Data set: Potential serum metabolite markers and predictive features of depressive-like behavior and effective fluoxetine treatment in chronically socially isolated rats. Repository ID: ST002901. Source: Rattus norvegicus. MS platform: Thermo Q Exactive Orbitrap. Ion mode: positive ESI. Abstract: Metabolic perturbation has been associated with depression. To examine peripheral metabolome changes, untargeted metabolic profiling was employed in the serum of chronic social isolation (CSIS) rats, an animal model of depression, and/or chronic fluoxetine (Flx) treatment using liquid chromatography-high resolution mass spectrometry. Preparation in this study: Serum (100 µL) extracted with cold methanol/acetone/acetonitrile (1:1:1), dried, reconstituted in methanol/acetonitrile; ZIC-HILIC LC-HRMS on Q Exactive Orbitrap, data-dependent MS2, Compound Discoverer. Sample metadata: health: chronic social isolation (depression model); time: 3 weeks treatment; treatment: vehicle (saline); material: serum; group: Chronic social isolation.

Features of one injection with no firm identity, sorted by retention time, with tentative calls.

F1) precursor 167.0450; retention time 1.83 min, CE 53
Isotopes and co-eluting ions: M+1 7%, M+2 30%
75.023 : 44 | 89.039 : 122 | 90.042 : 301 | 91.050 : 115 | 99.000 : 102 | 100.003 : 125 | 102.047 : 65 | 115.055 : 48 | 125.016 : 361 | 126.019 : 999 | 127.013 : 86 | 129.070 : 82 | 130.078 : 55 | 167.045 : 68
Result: Ion formula C9H9ClN+; adduct and structure open. What was isolated is the M+1 isotope of that ion.

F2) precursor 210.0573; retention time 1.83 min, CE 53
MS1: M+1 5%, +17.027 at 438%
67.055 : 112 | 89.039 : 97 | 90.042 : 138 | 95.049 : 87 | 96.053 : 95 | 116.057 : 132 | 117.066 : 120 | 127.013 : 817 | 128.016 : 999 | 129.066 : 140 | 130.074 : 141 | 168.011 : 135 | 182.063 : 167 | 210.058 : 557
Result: Reads as iron adduct ion (FeC9H16NO+). This scan alone may not settle the call.

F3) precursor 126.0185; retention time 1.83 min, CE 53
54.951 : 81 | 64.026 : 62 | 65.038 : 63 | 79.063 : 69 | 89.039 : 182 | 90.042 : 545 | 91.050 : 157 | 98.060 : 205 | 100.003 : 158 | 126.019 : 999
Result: Ion formula C7H6Cl+; adduct and structure open. What was isolated is the M+1 isotope of that ion.

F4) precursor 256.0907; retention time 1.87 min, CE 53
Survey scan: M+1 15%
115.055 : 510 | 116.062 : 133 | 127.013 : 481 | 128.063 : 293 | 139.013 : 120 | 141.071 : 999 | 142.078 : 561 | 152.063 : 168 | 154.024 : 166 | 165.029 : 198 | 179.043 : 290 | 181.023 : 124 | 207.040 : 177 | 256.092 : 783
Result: Ion C13H17ClNO2+, likely [M+H]+ of C13H16ClNO2; structure open. What was isolated is the M+2 isotope of that ion.

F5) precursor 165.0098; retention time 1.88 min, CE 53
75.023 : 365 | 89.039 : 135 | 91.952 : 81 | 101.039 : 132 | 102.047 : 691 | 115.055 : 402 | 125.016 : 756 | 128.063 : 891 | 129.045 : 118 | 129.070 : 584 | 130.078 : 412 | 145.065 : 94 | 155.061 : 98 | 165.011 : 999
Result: Tentative composition C9H6ClO+. The call may need more than this one scan. The spectrum may be mixed.

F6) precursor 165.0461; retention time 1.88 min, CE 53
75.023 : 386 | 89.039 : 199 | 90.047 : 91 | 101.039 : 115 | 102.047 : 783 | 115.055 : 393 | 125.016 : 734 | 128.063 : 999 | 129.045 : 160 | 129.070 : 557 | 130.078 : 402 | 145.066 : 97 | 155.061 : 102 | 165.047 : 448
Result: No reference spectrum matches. Formula: undetermined. Mass differences fit HCl to 129.070. The spectrum may be mixed.

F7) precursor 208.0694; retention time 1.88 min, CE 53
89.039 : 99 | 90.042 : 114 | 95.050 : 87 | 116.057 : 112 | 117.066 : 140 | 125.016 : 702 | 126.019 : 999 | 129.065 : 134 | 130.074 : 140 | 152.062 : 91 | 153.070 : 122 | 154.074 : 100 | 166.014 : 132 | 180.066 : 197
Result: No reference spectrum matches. Formula: undetermined. The spectrum may be mixed.

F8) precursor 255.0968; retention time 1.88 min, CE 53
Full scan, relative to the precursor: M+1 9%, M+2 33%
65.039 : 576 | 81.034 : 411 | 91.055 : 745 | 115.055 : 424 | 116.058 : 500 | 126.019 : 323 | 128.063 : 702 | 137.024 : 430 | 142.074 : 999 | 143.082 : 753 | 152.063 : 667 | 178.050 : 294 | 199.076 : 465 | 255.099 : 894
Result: Ion C13H17ClNO2+, likely [M+H]+ of C13H16ClNO2; structure open. What was isolated is the M+1 isotope of that ion.

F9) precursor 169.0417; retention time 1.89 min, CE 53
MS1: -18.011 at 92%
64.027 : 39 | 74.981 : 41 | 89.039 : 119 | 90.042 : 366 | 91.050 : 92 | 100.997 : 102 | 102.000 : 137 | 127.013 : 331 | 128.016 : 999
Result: Tentative composition C9H10ClO+. Another ion of the same compound would help confirm this. Some main peaks are unassigned, so the spectrum may be mixed.

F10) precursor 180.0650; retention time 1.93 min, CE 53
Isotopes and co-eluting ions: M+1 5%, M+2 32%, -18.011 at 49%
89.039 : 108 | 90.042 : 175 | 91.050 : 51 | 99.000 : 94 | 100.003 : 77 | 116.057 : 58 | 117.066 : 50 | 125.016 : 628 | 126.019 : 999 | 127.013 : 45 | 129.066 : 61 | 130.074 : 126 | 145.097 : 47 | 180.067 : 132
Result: Ion formula C11H12Cl+; adduct and structure open. What was isolated is the M+1 isotope of that ion.

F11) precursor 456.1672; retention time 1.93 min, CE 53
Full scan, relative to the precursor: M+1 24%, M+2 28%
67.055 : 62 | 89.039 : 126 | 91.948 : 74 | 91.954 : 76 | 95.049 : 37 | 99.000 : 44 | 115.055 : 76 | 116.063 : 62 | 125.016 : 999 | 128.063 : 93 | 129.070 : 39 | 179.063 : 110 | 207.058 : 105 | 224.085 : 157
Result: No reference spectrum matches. Formula candidates: C24H27ClN3O4+ (score 0.10, explains 72%).

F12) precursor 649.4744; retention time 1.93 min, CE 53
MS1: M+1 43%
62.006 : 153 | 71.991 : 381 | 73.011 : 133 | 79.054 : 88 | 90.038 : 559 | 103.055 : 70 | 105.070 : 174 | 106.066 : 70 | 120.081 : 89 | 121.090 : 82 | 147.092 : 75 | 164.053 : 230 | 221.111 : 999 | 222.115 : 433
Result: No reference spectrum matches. Formula: undetermined.

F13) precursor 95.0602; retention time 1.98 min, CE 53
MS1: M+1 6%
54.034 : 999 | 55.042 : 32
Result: Ion formula C5H7N2+; adduct and structure open.
Peak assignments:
- 54.034 C3H4N+

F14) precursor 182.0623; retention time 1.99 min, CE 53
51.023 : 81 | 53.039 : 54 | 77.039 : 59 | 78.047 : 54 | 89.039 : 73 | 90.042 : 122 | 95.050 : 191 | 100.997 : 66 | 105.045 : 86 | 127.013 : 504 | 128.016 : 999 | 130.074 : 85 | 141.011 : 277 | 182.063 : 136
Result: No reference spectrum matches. Formula: undetermined.

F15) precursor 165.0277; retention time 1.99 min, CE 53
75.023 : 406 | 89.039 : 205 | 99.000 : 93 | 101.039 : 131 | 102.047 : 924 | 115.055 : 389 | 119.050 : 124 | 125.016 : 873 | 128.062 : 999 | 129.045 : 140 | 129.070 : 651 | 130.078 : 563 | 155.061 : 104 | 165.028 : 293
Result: Ion C10H8Cl+, likely [M+H]+ of C10H7Cl; structure open. What was isolated is the M+2 isotope of that ion. The spectrum may be mixed.

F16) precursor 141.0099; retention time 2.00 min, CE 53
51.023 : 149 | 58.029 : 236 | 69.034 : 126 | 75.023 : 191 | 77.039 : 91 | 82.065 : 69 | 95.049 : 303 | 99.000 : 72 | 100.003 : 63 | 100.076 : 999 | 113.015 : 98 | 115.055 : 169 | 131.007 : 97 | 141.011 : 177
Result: Tentative composition C7H6ClO+. The call may need more than this one scan. Some main peaks are unassigned, so the spectrum may be mixed.

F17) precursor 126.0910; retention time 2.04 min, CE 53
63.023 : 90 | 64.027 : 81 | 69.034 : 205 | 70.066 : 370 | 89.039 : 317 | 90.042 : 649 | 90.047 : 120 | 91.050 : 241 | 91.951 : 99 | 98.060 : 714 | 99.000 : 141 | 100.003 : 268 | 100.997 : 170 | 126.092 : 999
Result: Ion formula C7H12NO+; adduct and structure open. May be an in-source fragment. The spectrum may be mixed.

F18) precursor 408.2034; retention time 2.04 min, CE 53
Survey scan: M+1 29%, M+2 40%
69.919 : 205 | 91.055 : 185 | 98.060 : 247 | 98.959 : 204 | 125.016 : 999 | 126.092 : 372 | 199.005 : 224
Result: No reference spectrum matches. Formula: undetermined.

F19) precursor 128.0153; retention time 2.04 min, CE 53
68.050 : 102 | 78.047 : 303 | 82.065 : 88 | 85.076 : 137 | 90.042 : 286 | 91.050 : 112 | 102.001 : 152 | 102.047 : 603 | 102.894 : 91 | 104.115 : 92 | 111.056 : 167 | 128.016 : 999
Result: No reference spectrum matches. Formula: undetermined. The spectrum may be mixed.

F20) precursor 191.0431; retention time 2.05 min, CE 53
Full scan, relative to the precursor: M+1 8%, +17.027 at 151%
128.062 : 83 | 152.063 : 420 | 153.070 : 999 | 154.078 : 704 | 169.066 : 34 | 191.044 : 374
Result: Ion formula C12H10Cl+; adduct and structure open. What was isolated is the M+2 isotope of that ion.

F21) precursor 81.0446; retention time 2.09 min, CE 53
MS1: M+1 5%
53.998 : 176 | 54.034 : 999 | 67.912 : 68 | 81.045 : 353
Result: Ion C4H5N2+, likely [M+H]+ of C4H4N2; structure open.
Candidates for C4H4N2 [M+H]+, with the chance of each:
- Pyrimidine, c1cncnc1 (0.30)
- Pyrazine, c1cnccn1 (0.28)
- Pyridazine, c1ccnnc1 (0.09)
- something else (0.33)
Peak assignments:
- 54.034 C3H4N+
- 81.045 C4H5N2+ precursor

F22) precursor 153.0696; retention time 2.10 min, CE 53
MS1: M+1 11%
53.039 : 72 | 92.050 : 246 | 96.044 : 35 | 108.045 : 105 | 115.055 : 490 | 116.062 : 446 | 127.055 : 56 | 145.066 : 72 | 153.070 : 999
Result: Tentative composition C12H9+.

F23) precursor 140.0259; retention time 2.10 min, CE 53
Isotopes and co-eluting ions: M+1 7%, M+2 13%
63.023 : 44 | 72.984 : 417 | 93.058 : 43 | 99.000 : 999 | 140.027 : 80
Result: Tentative composition C7H7ClN+.
Peak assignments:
- 63.023 C5H3+
- 72.984 C3H2Cl+
- 99.000 C5H4Cl+
- 140.027 C7H7ClN+ precursor

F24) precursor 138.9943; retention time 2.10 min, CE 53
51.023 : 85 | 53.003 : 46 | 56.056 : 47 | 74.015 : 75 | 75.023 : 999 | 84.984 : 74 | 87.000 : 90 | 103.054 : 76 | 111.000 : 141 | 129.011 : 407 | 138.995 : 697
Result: Tentative composition C7H4ClO+.
Peak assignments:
- 51.023 C4H3+
- 53.003 C3HO+
- 84.984 C4H2Cl+
- 111.000 C6H4Cl+
- 138.995 C7H4ClO+ precursor

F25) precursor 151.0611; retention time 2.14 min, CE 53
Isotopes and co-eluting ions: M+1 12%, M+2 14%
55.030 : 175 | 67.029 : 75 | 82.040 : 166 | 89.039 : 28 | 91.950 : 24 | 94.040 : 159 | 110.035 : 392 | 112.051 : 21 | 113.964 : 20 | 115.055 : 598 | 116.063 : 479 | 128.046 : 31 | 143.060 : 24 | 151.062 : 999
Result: Ion formula C6H7N4O+; adduct and structure open.

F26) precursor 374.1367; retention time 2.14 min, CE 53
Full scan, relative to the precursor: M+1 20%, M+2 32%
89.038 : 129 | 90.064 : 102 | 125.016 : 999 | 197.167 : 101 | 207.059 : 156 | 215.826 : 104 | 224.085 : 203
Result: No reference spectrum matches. Formula candidates: C17H25ClNO6+ (score 0.09, explains 58%).

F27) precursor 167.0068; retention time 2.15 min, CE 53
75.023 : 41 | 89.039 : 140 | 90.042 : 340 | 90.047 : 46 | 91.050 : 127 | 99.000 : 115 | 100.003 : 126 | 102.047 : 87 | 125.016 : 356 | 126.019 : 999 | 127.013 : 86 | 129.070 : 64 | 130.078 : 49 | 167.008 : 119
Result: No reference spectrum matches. Formula: undetermined. The spectrum may be mixed.

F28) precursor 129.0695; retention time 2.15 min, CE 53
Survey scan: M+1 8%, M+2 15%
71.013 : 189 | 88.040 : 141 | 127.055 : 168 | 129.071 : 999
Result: Tentative composition C10H9+.

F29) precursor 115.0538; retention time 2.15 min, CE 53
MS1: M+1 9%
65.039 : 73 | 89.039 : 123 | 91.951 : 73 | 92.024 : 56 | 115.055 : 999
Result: Tentative composition C9H7+.
Peak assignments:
- 65.039 C5H5+
- 89.039 C7H5+
- 115.055 C9H7+ precursor
